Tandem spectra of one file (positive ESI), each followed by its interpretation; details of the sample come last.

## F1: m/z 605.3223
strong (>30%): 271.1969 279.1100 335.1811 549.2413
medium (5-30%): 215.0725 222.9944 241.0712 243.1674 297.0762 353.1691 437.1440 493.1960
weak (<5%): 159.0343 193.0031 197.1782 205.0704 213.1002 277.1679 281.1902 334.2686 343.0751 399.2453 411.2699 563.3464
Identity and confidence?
[M+H]+ of C33H50O6P2, probably Bis (2,4-di-tert-butylphenyl) pentaerythritol diphosphite, CC(C)(C)c1ccc(OP2OCC3(CO2)COP(Oc2ccc(C(C)(C)C)cc2C(C)(C)C)OC3)c(C(C)(C)C)c1. A better scan would help confirm this. (p = 0.73). RT 385 s.
Peaks:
  m/z 493.1960 C25H35O6P2+
Chance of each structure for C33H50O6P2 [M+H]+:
  Bis (2,4-di-tert-butylphenyl) pentaerythritol diphosphite, CC(C)(C)c1ccc(OP2OCC3(CO2)COP(Oc2ccc(C(C)(C)C)cc2C(C)(C)C)OC3)c(C(C)(C)C)c1: 73%
  something else: 27%

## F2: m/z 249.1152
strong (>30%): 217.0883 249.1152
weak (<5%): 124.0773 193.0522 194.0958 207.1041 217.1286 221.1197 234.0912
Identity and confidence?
Ion formula probably C14H17O4+. (p = 0.83). RT 385 s.
Peaks:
  m/z 249.1152 precursor
  m/z 221.1197 C13H17O3+ loss of CO
  m/z 217.0883 C13H13O3+ loss of CH4O
  m/z 207.1041 C12H15O3+ loss of C2H2O

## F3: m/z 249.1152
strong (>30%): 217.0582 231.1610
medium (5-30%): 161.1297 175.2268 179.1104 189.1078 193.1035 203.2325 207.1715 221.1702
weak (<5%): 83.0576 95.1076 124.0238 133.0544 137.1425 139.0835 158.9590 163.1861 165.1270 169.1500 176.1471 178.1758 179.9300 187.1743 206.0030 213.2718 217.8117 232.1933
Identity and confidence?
Ion formula probably C14H17O4+. A better scan would help confirm this. Much of the strong signal is not assigned to this ion. RT 387 s.

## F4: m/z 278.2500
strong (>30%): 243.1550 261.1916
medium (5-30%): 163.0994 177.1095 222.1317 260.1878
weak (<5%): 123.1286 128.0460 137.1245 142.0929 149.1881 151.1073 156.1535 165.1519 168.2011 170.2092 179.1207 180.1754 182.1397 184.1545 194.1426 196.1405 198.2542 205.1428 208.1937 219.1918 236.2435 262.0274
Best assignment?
The ion is C18H32NO+. A better scan would help confirm this. Much of the strong signal is not assigned to this ion. RT 388 s.

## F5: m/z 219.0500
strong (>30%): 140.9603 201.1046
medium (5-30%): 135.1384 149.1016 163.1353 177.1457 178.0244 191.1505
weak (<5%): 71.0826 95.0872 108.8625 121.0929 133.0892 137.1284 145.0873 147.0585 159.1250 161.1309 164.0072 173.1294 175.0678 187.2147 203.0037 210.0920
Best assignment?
The ion is C12H11O2S+. A better scan would help confirm this. Much of the strong signal is not assigned to this ion. RT 404 s.

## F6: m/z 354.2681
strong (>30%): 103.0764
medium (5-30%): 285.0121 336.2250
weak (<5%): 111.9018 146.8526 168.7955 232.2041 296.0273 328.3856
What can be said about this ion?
Ion formula probably C20H36NO4+. (p = 0.51). RT 405 s.
Peaks:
  m/z 103.0764 C5H11O2+

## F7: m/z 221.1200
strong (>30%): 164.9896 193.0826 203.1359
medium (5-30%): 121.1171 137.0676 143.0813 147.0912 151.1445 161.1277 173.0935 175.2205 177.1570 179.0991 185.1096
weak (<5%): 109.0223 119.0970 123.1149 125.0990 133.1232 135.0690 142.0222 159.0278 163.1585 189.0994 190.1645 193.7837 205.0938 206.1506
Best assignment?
The ion is C13H17O3+. A better scan would help confirm this. Much of the strong signal is not assigned to this ion. RT 410 s.

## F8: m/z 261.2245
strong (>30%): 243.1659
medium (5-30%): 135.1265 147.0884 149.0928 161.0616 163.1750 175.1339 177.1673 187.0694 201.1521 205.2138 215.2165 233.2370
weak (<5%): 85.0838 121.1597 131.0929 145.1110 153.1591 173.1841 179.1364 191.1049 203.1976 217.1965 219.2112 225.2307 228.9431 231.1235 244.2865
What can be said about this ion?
The ion is C18H29O+. A better scan would help confirm this. Much of the strong signal is not assigned to this ion. RT 416 s.

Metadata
Organism or sample type: Mus musculus
Instrument: LTQ Orbitrap Velos
Preparation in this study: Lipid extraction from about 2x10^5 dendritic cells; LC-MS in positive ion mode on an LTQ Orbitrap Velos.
Material: dendritic cells
Treatment: West Nile virus wild type (WNV-NY)
Time: 4 h
Method: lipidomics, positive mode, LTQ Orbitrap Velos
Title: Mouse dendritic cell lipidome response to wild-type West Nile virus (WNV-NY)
Keywords: omics, proteomics, West Nile virus
